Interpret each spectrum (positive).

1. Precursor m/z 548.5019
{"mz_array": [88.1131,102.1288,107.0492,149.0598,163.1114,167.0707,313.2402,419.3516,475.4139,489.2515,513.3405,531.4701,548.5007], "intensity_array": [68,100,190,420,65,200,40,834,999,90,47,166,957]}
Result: Likely Irganox 1076, CCCCCCCCCCCCCCCCCCOC(=O)CCc1cc(C(C)(C)C)c(O)c(C(C)(C)C)c1 or a close isomer (C35H62O3, [M+NH4]+). RT = 11.7 min.
Chance of each structure for C35H62O3 [M+NH4]+: Irganox 1076, CCCCCCCCCCCCCCCCCCOC(=O)CCc1cc(C(C)(C)C)c(O)c(C(C)(C)C)c1 (38%); octadecyl 3-(2,3-ditert-butyl-4-hydroxyphenyl)propanoate, CCCCCCCCCCCCCCCCCCOC(=O)CCc1ccc(O)c(C(C)(C)C)c1C(C)(C)C (3%); something else (59%)
Peak assignments: m/z 107.0492 C7H7O+; m/z 149.0598 C9H9O2+; m/z 163.1114 C11H15O+; m/z 167.0707 C9H11O3+; m/z 419.3516 C27H47O3+; m/z 475.4139 C31H55O3+ (C4H11N lost); m/z 548.5007 C35H66NO3+ precursor

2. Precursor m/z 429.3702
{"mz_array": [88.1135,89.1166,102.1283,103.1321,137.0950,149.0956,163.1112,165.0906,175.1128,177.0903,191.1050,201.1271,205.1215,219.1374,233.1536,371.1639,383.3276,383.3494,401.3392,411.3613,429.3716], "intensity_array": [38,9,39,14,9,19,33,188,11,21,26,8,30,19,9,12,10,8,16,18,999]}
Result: Ion formula C29H49O2+; adduct and structure open. This scan alone may not settle the call. RT = 12.0 min.
Peak assignments: m/z 137.0950 C9H13O+; m/z 149.0956 C10H13O+; m/z 163.1112 C11H15O+; m/z 165.0906 C10H13O2+; m/z 175.1128 C12H15O+; m/z 177.0903 C11H13O2+; m/z 201.1271 C14H17O+; m/z 205.1215 C13H17O2+; m/z 219.1374 C14H19O2+; m/z 233.1536 C15H21O2+; m/z 401.3392 C27H45O2+ (C2H4 lost); m/z 411.3613 C29H47O+ (H2O lost); m/z 429.3716 C29H49O2+ precursor

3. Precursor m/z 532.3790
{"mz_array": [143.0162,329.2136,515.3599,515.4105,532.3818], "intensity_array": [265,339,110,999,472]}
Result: Ion formula probably C28H54NO8+. Some main peaks are unassigned, so the spectrum may be mixed. RT = 12.1 min

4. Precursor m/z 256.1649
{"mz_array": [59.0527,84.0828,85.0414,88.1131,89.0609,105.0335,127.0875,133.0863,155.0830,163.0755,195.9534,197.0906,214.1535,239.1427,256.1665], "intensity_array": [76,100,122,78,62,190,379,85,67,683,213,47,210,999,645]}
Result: Ion formula probably C12H22N3O3+. RT = 12.2 min.
Peak assignments: m/z 88.1131 C5H14N+; m/z 105.0335 C7H5O+; m/z 127.0875 C6H11N2O+; m/z 163.0755 C10H11O2+ (C2H11N3O lost); m/z 197.0906 C9H13N2O3+ (C3H9N lost); m/z 214.1535 C10H20N3O2+ (C2H2O lost); m/z 256.1665 C12H22N3O3+ precursor

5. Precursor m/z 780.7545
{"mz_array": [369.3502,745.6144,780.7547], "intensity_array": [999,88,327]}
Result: Likely the lipid CE 26:1 (C53H94O2, [M+NH4]+). RT = 12.5 min.
Peak assignments: m/z 369.3502 C27H45+; m/z 780.7547 C53H98NO2+ precursor

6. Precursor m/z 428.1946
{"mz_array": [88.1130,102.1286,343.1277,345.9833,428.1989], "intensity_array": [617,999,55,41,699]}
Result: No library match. Formula candidates: C26H26N3O3+, score 0.10. Fragments with one fitting formula: 102.1286 C6H16N+, 88.1130 C5H14N+. RT = 12.6 min

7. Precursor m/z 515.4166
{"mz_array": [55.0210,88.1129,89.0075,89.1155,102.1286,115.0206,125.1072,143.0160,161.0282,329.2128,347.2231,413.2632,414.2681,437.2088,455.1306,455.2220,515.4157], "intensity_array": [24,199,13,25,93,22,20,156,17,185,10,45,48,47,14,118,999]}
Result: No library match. Formula: undetermined. Fragments with one fitting formula: 125.1072 C7H13N2+, 102.1286 C6H16N+, 88.1129 C5H14N+. RT = 13.0 min

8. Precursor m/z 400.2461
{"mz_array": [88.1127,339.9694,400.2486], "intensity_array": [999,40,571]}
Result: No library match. Formula candidates: C24H34NO4+, score 0.60. Fragments with one fitting formula: 88.1127 C5H14N+. RT = 13.6 min

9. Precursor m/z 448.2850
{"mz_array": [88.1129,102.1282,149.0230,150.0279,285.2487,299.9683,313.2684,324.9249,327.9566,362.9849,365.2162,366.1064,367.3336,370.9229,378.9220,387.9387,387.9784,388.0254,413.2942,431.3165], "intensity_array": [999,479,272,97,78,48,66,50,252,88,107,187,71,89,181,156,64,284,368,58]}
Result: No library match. Formula candidates: C26H42NO3S+, score 0.13. Fragments with one fitting formula: 102.1282 C6H16N+, 88.1129 C5H14N+. RT = 15.7 min

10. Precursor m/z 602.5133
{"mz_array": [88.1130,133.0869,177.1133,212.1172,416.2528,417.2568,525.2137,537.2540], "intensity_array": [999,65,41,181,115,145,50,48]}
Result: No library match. Formula candidates: C38H68NO4+, score 0.45. Fragments with one fitting formula: 88.1130 C5H14N+. RT = 16.4 min

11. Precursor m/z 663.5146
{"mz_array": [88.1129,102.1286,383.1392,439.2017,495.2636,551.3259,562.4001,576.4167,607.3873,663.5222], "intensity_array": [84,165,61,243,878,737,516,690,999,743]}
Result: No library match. Formula: undetermined. Fragments with one fitting formula: 102.1286 C6H16N+, 88.1129 C5H14N+. RT = 16.5 min

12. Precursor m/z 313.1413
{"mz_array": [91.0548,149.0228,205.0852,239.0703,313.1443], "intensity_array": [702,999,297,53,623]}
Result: Likely Benzyl butyl phthalate, CCCCOC(=O)c1ccccc1C(=O)OCc1ccccc1 or a close isomer (C19H20O4, [M+H]+). RT = 17.8 min.
Chance of each structure for C19H20O4 [M+H]+: Benzyl butyl phthalate, CCCCOC(=O)c1ccccc1C(=O)OCc1ccccc1 (45%); something else (55%)
Peak assignments: m/z 91.0548 C7H7+; m/z 149.0228 C8H5O3+; m/z 205.0852 C12H13O3+; m/z 239.0703 C15H11O3+ (C4H10O lost); m/z 313.1443 C19H21O4+ precursor

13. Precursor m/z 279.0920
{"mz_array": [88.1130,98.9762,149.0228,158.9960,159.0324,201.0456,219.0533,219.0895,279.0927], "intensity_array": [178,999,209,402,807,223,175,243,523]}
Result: Likely metal adduct ion. RT = 17.9 min

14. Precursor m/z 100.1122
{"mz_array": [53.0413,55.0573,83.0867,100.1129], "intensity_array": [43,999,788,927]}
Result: Ion formula C6H14N+; adduct and structure open. RT = 17.9 min

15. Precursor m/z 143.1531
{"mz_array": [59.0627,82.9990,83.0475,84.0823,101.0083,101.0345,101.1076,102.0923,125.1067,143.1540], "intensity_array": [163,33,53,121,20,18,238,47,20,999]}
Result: Ion formula probably C8H19N2+. This spectrum alone may not be enough to confirm it. RT = 17.9 min

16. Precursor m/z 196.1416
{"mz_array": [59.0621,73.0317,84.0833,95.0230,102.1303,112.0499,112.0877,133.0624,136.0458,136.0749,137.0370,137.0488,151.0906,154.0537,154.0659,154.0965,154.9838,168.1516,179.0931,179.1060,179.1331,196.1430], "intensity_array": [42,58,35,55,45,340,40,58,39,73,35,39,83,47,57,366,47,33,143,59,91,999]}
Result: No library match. Formula: undetermined. Mass differences fit C3H6 to 154.0965. RT = 17.9 min

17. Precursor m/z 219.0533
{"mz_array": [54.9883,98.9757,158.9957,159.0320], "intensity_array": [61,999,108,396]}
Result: Likely metal adduct ion. RT = 18.0 min

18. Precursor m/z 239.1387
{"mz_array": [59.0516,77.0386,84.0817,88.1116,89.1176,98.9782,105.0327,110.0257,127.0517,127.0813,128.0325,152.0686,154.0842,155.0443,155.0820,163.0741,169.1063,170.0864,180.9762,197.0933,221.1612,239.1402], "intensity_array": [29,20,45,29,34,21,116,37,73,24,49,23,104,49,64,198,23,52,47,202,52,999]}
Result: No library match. Formula: undetermined. Mass differences fit C3H6 to 197.0933. Fragments with one fitting formula: 88.1116 C5H14N+, 84.0817 C5H10N+, 77.0386 C6H5+. Often a marker: 84.0817 (lysine or pipecolate immonium); isomers are possible. RT = 18.0 min

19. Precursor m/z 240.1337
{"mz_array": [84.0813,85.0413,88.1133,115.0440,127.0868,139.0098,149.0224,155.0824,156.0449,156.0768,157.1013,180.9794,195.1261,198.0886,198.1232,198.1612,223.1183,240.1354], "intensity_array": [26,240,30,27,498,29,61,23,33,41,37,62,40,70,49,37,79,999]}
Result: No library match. Formula: undetermined. Mass differences fit C3H6 to 198.0886. Fragments with one fitting formula: 84.0813 C5H10N+. RT = 18.0 min

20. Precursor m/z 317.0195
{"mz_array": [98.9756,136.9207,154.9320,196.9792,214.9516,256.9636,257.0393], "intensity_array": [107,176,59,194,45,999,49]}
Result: Likely inorganic or metal-containing ion. RT = 18.0 min

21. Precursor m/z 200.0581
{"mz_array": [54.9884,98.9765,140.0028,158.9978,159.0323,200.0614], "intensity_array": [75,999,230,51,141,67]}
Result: Likely calcium adduct ion: CaC7H14NO3+. RT = 18.0 min

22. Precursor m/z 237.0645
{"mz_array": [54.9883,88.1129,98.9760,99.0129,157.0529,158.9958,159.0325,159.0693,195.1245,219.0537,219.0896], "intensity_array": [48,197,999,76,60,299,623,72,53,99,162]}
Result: Likely metal adduct ion. RT = 18.1 min

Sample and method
Species: Rattus norvegicus
Sample: material: plasma; treatment: untrained control; strain: low capacity runner (LCR); method: RP LC-QTOF; time: 4 week of age; sex: Male
Title: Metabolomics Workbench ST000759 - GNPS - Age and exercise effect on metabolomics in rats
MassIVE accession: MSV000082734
